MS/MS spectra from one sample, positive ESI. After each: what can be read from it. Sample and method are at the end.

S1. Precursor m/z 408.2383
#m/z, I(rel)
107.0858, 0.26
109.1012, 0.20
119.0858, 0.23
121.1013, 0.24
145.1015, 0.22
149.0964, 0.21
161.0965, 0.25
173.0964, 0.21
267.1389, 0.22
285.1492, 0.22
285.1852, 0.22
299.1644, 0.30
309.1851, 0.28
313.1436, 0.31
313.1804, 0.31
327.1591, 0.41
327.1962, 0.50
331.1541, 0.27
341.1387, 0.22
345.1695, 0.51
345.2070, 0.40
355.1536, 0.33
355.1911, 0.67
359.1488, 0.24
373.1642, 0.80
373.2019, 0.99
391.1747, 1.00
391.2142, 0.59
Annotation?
Likely formula C22H30O6 ([M+NH4]+, ion C22H34NO6+). Eluted at 450 s.
Peaks:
- 373.2019 = C22H29O5+ loss of H2O + NH3
- 355.1911 = C22H27O4+ loss of 2 H2O + NH3
- 345.2070 = C21H29O4+ loss of CH5NO2
- 345.1695 = C20H25O5+ loss of C2H9NO
- 331.1541 = C19H23O5+ loss of C3H11NO
- 327.1962 = C21H27O3+ loss of CH7NO3
- 327.1591 = C20H23O4+ loss of C2H11NO2
- 313.1804 = C20H25O3+ loss of C2H9NO3
- 313.1436 = C19H21O4+ loss of C3H13NO2
- 309.1851 = C21H25O2+ loss of CH9NO4
- 299.1644 = C19H23O3+
- 285.1852 = C19H25O2+
- 173.0964 = C12H13O+
- 161.0965 = C11H13O+
- 149.0964 = C10H13O+
- 119.0858 = C9H11+
- 109.1012 = C8H13+
- 107.0858 = C8H11+

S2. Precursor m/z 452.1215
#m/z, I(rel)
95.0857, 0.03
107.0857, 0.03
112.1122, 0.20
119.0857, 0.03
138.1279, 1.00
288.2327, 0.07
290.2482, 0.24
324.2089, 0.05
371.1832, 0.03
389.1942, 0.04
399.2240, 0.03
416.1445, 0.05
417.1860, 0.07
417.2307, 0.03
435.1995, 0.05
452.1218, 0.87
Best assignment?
Fragments with one fitting formula: 138.1279 C9H16N+, 112.1122 C7H14N+. No formula scored well. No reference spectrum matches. Eluted at 475 s.

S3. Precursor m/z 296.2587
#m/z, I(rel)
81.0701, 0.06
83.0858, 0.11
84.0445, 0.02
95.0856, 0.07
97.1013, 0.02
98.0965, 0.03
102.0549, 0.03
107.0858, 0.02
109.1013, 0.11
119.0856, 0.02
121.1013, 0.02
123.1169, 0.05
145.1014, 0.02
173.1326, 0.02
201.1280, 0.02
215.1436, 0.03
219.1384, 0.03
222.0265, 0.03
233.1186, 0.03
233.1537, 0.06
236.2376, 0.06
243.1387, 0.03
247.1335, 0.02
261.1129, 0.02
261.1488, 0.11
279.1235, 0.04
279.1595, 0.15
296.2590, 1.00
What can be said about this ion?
Ion formula probably C18H34NO2+. A better scan would help confirm this. Eluted at 441 s.
Peaks:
- 296.2590 = C18H34NO2+ precursor
- 236.2376 = C16H30N+ loss of C2H4O2
- 123.1169 = C9H15+
- 119.0856 = C9H11+
- 109.1013 = C8H13+
- 107.0858 = C8H11+
- 102.0549 = C4H8NO2+
- 98.0965 = C6H12N+
- 97.1013 = C7H13+
- 95.0856 = C7H11+
- 84.0445 = C4H6NO+
- 83.0858 = C6H11+
- 81.0701 = C6H9+

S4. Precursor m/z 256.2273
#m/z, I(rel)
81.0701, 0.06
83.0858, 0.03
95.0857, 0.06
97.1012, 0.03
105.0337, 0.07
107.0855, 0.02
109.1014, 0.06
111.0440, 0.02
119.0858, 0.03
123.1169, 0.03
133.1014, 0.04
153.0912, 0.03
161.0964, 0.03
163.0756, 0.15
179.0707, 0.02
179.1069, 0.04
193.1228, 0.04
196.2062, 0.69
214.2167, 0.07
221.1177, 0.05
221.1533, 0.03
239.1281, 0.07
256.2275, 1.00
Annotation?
Ion formula probably C15H30NO2+. Eluted at 436 s.
Peaks:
- 256.2275 = C15H30NO2+ precursor
- 214.2167 = C13H28NO+ loss of C2H2O
- 196.2062 = C13H26N+ loss of C2H4O2
- 123.1169 = C9H15+
- 119.0858 = C9H11+
- 109.1014 = C8H13+
- 97.1012 = C7H13+
- 95.0857 = C7H11+
- 83.0858 = C6H11+
- 81.0701 = C6H9+

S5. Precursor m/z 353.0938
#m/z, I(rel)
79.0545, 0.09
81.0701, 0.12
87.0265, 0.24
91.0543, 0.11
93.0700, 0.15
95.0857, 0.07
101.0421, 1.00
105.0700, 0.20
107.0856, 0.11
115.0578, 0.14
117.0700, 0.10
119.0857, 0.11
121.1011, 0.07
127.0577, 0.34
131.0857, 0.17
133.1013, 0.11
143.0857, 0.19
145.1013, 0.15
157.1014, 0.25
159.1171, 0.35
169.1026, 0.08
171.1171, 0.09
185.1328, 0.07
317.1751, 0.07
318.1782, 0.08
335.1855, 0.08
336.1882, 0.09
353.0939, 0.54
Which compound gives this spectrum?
Fragments with one fitting formula: 171.1171 C13H15+, 157.1014 C12H13+, 143.0857 C11H11+, 131.0857 C10H11+, 119.0857 C9H11+, 117.0700 C9H9+, 107.0856 C8H11+, 105.0700 C8H9+, 95.0857 C7H11+, 93.0700 C7H9+, 91.0543 C7H7+, 81.0701 C6H9+, 79.0545 C6H7+. No formula scored well. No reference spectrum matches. Eluted at 437 s.

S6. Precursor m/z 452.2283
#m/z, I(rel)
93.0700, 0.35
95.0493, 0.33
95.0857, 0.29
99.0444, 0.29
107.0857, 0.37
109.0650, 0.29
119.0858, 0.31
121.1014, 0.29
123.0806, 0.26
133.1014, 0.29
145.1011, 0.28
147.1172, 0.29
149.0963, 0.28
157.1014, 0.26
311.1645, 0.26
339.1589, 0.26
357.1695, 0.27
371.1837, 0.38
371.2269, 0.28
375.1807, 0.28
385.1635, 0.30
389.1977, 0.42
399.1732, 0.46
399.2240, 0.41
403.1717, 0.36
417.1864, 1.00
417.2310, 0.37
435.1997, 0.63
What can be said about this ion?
Likely formula C23H30O8 ([M+NH4]+, ion C23H34NO8+). Eluted at 460 s.
Peaks:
- 389.1977 = C22H29O6+ loss of CH5NO2
- 375.1807 = C21H27O6+ loss of C2H7NO2
- 357.1695 = C21H25O5+ loss of C2H9NO3
- 339.1589 = C21H23O4+
- 311.1645 = C20H23O3+
- 157.1014 = C12H13+
- 149.0963 = C10H13O+
- 147.1172 = C11H15+
- 123.0806 = C8H11O+
- 119.0858 = C9H11+
- 109.0650 = C7H9O+
- 107.0857 = C8H11+
- 99.0444 = C5H7O2+
- 95.0857 = C7H11+
- 95.0493 = C6H7O+
- 93.0700 = C7H9+

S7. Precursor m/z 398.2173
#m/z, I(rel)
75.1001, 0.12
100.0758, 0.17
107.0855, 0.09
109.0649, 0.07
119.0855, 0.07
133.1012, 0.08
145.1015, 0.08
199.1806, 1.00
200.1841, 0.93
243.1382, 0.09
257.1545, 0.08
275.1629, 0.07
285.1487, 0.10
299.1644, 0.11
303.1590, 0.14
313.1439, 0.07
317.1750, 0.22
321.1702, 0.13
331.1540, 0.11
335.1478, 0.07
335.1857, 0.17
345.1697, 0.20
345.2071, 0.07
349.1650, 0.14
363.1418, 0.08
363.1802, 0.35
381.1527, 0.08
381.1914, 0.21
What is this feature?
Likely formula C20H28O7 ([M+NH4]+, ion C20H32NO7+). Eluted at 446 s.
Peaks:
- 381.1914 = C20H29O7+ loss of NH3
- 363.1802 = C20H27O6+ loss of H2O + NH3
- 349.1650 = C19H25O6+ loss of CH7NO
- 345.1697 = C20H25O5+ loss of 2 H2O + NH3
- 335.1857 = C19H27O5+ loss of CH5NO2
- 331.1540 = C19H23O5+ loss of CH9NO2
- 321.1702 = C18H25O5+ loss of C2H7NO2
- 317.1750 = C19H25O4+ loss of CH7NO3
- 313.1439 = C19H21O4+ loss of CH11NO3
- 303.1590 = C18H23O4+ loss of C2H9NO3
- 299.1644 = C19H23O3+ loss of CH9NO4
- 285.1487 = C18H21O3+
- 257.1545 = C17H21O2+
- 119.0855 = C9H11+
- 109.0649 = C7H9O+
- 107.0855 = C8H11+

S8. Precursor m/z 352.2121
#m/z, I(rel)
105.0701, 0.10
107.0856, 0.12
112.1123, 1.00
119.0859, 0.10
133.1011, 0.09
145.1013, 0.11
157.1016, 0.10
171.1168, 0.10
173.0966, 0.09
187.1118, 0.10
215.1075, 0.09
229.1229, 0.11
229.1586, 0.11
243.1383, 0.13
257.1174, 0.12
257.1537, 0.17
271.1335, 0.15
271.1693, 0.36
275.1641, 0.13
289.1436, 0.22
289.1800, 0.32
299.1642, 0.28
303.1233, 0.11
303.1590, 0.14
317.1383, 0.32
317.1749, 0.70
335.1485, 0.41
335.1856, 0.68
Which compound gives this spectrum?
Ion formula probably C19H30NO5+. This ion alone may not settle the call. Eluted at 455 s.
Peaks:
- 335.1856 = C19H27O5+ loss of NH3
- 317.1749 = C19H25O4+ loss of H2O + NH3
- 303.1590 = C18H23O4+ loss of CH7NO
- 299.1642 = C19H23O3+ loss of 2 H2O + NH3
- 289.1800 = C18H25O3+ loss of CH5NO2
- 289.1436 = C17H21O4+ loss of C2H9NO
- 275.1641 = C17H23O3+ loss of C2H7NO2
- 271.1693 = C18H23O2+ loss of CH7NO3
- 271.1335 = C17H19O3+ loss of C2H11NO2
- 257.1537 = C17H21O2+ loss of C2H9NO3
- 257.1174 = C16H17O3+ loss of C3H13NO2
- 243.1383 = C16H19O2+
- 229.1586 = C16H21O+
- 187.1118 = C13H15O+
- 173.0966 = C12H13O+
- 171.1168 = C13H15+
- 157.1016 = C12H13+
- 119.0859 = C9H11+
- 107.0856 = C8H11+
- 105.0701 = C8H9+

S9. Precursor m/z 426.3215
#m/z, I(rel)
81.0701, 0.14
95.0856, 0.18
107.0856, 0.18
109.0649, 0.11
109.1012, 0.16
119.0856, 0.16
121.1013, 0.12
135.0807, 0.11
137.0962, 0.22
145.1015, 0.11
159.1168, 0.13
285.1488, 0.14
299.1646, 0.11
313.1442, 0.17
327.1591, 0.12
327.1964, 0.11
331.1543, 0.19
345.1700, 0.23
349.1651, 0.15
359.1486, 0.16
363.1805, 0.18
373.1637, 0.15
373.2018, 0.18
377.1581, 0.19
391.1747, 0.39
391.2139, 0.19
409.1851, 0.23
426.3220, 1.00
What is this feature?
Ion formula probably C24H44NO5+. Eluted at 445 s.

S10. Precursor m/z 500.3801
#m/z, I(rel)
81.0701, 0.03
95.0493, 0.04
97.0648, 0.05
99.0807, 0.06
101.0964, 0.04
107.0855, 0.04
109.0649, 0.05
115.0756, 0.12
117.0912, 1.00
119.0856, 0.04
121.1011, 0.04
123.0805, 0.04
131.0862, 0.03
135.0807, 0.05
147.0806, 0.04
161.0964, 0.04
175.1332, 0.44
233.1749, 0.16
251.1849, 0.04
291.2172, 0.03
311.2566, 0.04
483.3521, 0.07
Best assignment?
Likely PPG (8), CC(O)COC(C)COC(C)COC(C)COC(C)COC(C)COC(C)COC(C)CO (C24H50O9, [M+NH4]+). Class: Organooxygen compounds. Eluted at 457 s.
Peaks:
- 483.3521 = C24H51O9+ loss of NH3
- 233.1749 = C12H25O4+
- 175.1332 = C9H19O3+
- 161.0964 = C11H13O+
- 117.0912 = C6H13O2+
- 115.0756 = C6H11O2+
- 109.0649 = C7H9O+
- 107.0855 = C8H11+
- 99.0807 = C6H11O+
- 97.0648 = C6H9O+
- 95.0493 = C6H7O+
Possible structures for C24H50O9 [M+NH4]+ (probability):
- PPG (8), CC(O)COC(C)COC(C)COC(C)COC(C)COC(C)COC(C)COC(C)CO 0.74
- OCCCOCCCOCCCOCCCOCCCOCCCOCCCOCCCO 0.05
- CC(O)COC(C)COC(C)COC(C)COCC(C)OCC(C)OCC(C)OCC(C)O 0.04
- something else 0.17

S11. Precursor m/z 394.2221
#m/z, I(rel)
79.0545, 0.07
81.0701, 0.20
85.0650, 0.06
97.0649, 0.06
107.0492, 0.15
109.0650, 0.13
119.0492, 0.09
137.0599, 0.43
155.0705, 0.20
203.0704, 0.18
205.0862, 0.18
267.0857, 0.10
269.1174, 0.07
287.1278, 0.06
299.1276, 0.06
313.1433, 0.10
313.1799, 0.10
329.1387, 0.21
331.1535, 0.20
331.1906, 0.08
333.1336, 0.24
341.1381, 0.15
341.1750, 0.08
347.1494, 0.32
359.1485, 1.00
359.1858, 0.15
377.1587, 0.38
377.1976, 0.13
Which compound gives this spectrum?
Likely formula C21H28O6 ([M+NH4]+, ion C21H32NO6+). Some main peaks are unassigned, so the spectrum may be mixed. Eluted at 433 s.

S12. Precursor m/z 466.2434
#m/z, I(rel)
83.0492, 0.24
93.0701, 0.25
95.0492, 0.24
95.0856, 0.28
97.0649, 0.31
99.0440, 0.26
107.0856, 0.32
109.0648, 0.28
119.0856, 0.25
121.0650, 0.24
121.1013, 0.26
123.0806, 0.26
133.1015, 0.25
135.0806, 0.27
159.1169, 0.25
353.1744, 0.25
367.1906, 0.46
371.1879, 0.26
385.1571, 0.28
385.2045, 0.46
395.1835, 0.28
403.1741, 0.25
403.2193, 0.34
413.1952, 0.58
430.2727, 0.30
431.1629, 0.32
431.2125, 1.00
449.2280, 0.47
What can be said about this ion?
The ion is C24H36NO8+. Eluted at 434 s.
Peaks:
- 413.1952 = C24H29O6+ loss of 2 H2O + NH3
- 403.2193 = C19H33NO8+•
- 367.1906 = C23H27O4+ loss of CH9NO4
- 353.1744 = C22H25O4+
- 159.1169 = C12H15+
- 123.0806 = C8H11O+
- 121.0650 = C8H9O+
- 119.0856 = C9H11+
- 109.0648 = C7H9O+
- 107.0856 = C8H11+
- 99.0440 = C5H7O2+
- 97.0649 = C6H9O+
- 95.0856 = C7H11+
- 95.0492 = C6H7O+
- 93.0701 = C7H9+
- 83.0492 = C5H7O+

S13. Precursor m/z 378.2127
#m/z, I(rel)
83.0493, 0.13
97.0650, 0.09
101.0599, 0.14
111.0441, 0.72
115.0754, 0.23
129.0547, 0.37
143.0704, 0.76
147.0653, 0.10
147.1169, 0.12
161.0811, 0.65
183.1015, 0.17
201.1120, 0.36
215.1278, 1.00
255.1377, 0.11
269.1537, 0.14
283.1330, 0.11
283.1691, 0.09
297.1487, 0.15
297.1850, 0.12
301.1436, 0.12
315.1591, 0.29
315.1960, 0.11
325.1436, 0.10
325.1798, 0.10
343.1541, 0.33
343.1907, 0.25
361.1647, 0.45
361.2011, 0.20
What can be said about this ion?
[M+NH4]+ of C17H28O8; a weak lead is 9-[2-(5-carboxypentanoyloxy)ethoxy]-9-oxononanoic acid, O=C(O)CCCCCCCC(=O)OCCOC(=O)CCCCC(=O)O or something close to it. Eluted at 471 s.
Peaks:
- 215.1278 = C11H19O4+
- 201.1120 = C10H17O4+
- 183.1015 = C10H15O3+
- 161.0811 = C7H13O4+
- 147.1169 = C11H15+
- 147.0653 = C6H11O4+
- 143.0704 = C7H11O3+
- 129.0547 = C6H9O3+
- 115.0754 = C6H11O2+
- 111.0441 = C6H7O2+
- 101.0599 = C5H9O2+
- 97.0650 = C6H9O+
- 83.0493 = C5H7O+

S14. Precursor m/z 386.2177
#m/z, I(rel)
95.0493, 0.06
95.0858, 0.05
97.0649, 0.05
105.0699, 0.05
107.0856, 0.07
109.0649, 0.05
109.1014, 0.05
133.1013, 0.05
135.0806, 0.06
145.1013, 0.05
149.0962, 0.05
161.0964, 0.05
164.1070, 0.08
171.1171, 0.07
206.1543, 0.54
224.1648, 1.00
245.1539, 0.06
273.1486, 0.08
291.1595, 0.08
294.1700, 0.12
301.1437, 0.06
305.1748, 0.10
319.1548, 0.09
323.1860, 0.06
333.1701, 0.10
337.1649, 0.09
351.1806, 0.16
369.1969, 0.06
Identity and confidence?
Likely formula C19H31NO7 ([M+H]+, ion C19H32NO7+). Eluted at 459 s.
Peaks:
- 351.1806 = C19H27O6+ loss of H2O + NH3
- 337.1649 = C18H25O6+ loss of CH7NO
- 333.1701 = C19H25O5+ loss of 2 H2O + NH3
- 323.1860 = C18H27O5+ loss of CH5NO2
- 319.1548 = C18H23O5+ loss of CH9NO2
- 305.1748 = C18H25O4+ loss of CH7NO3
- 301.1437 = C18H21O4+ loss of CH11NO3
- 294.1700 = C16H24NO4+ loss of C3H8O3
- 291.1595 = C17H23O4+ loss of C2H9NO3
- 273.1486 = C17H21O3+
- 245.1539 = C16H21O2+
- 224.1648 = C13H22NO2+
- 206.1543 = C13H20NO+
- 171.1171 = C13H15+
- 164.1070 = C10H14NO+
- 161.0964 = C11H13O+
- 149.0962 = C10H13O+
- 109.1014 = C8H13+
- 109.0649 = C7H9O+
- 107.0856 = C8H11+
- 105.0699 = C8H9+
- 97.0649 = C6H9O+
- 95.0858 = C7H11+
- 95.0493 = C6H7O+

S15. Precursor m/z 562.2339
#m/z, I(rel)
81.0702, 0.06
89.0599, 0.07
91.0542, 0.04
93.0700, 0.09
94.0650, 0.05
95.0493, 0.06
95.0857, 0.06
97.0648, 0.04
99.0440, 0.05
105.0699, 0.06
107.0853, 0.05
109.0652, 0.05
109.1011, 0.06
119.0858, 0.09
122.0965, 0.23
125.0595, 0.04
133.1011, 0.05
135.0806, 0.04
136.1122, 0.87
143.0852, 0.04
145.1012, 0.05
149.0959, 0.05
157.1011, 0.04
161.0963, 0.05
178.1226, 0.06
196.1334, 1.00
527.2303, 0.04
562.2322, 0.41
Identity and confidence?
Ranked ion formulas (unconfirmed): C21H40NO16+ (score 0.81, explains 100%); C34H32N3O5+ (score 0.16, explains 100%). Under C21H40NO16+: assigned ions: 196.1334 C11H18NO2+, 178.1226 C11H16NO+, 161.0963 C11H13O+, 157.1011 C12H13+, 149.0959 C10H13O+, 136.1122 C9H14N+, 125.0595 C7H9O2+, 122.0965 C8H12N+, 119.0858 C9H11+, 109.1011 C8H13+, 109.0652 C7H9O+, 107.0853 C8H11+, 105.0699 C8H9+, 99.0440 C5H7O2+, 95.0857 C7H11+, 95.0493 C6H7O+, 94.0650 C6H8N+, 93.0700 C7H9+, 89.0599 C4H9O2+, 81.0702 C6H9+. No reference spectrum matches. Eluted at 467 s.

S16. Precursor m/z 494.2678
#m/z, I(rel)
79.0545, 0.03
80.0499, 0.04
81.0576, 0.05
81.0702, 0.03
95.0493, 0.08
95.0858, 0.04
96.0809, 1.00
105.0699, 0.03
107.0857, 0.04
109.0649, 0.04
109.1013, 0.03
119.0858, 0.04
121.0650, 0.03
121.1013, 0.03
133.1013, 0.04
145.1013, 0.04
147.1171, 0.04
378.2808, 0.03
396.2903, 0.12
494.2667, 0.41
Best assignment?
Losses from the precursor: H3PO4 to 396.2903. Ranked ion formulas (unconfirmed): C26H41NO6P+ (score 0.69, explains 96%). If right, neutral C26H40NO6P, [M+H]+. Under C26H41NO6P+: assigned ions: 396.2903 C26H38NO2+, 119.0858 C9H11+, 107.0857 C8H11+, 96.0809 C6H10N+, 95.0493 C6H7O+. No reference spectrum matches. Eluted at 452 s.

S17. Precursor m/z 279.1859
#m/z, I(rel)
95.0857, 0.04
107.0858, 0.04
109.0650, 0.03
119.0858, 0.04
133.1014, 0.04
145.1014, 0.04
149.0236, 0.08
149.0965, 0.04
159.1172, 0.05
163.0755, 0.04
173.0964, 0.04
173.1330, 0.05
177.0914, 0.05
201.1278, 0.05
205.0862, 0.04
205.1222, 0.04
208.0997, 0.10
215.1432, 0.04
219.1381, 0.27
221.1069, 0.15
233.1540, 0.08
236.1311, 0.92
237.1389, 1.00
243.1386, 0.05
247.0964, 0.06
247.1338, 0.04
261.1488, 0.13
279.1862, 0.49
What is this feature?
Likely formula C19H22N2 ([M+H]+, ion C19H23N2+). Eluted at 449 s.
Peaks:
- 279.1862 = C19H23N2+ precursor
- 237.1389 = C16H17N2+ loss of C3H6
- 236.1311 = C16H16N2+•
- 221.1069 = C15H13N2+ loss of C4H10
- 173.1330 = C13H17+
- 159.1172 = C12H15+
- 119.0858 = C9H11+
- 107.0858 = C8H11+
Possible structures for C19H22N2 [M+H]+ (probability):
- CCN(c1ccc(-c2cc3ccccc3[nH]2)cc1)C(C)C (in silico) 0.10
- something else 0.90

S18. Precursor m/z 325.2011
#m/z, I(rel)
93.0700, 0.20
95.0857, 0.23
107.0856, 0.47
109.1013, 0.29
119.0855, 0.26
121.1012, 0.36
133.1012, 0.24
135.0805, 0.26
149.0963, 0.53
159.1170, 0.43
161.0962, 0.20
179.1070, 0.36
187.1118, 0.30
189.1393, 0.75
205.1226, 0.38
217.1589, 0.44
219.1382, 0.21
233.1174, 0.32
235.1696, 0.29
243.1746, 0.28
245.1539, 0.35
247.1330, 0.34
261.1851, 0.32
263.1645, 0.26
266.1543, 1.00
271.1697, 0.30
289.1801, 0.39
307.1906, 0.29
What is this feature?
Likely formula C18H28O5 ([M+H]+, ion C18H29O5+). Eluted at 469 s.
Peaks:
- 307.1906 = C18H27O4+ loss of H2O
- 289.1801 = C18H25O3+ loss of 2 H2O
- 271.1697 = C18H23O2+ loss of 3 H2O
- 263.1645 = C16H23O3+ loss of C2H6O2
- 261.1851 = C17H25O2+ loss of CH2O2 + H2O
- 247.1330 = C15H19O3+ loss of C3H10O2
- 245.1539 = C16H21O2+ loss of C2H8O3
- 243.1746 = C17H23O+ loss of CH6O4
- 235.1696 = C15H23O2+ loss of C3H6O3
- 219.1382 = C14H19O2+
- 217.1589 = C15H21O+
- 205.1226 = C13H17O2+
- 179.1070 = C11H15O2+
- 161.0962 = C11H13O+
- 159.1170 = C12H15+
- 149.0963 = C10H13O+
- 119.0855 = C9H11+
- 109.1013 = C8H13+
- 107.0856 = C8H11+
- 95.0857 = C7H11+
- 93.0700 = C7H9+

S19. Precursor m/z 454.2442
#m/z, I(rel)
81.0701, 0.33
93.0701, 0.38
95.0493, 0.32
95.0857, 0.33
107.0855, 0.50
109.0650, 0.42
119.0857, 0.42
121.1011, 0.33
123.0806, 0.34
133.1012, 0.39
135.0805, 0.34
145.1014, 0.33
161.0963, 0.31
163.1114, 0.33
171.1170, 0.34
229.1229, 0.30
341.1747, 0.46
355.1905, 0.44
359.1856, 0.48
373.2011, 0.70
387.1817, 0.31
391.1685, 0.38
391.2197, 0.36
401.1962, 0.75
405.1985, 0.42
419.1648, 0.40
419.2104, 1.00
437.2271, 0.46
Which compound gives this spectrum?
The ion is C23H36NO8+. Eluted at 455 s.
Peaks:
- 401.1962 = C23H29O6+ loss of 2 H2O + NH3
- 387.1817 = C22H27O6+ loss of CH9NO2
- 373.2011 = C22H29O5+ loss of CH7NO3
- 359.1856 = C21H27O5+ loss of C2H9NO3
- 355.1905 = C22H27O4+ loss of CH9NO4
- 341.1747 = C21H25O4+
- 229.1229 = C15H17O2+
- 171.1170 = C13H15+
- 163.1114 = C11H15O+
- 161.0963 = C11H13O+
- 123.0806 = C8H11O+
- 119.0857 = C9H11+
- 109.0650 = C7H9O+
- 107.0855 = C8H11+
- 95.0857 = C7H11+
- 95.0493 = C6H7O+
- 93.0701 = C7H9+
- 81.0701 = C6H9+

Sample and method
Source given for the study: Ocean Environmental Samples
Mass spectrometer: Q Exactive
Method: Q Exactive
Data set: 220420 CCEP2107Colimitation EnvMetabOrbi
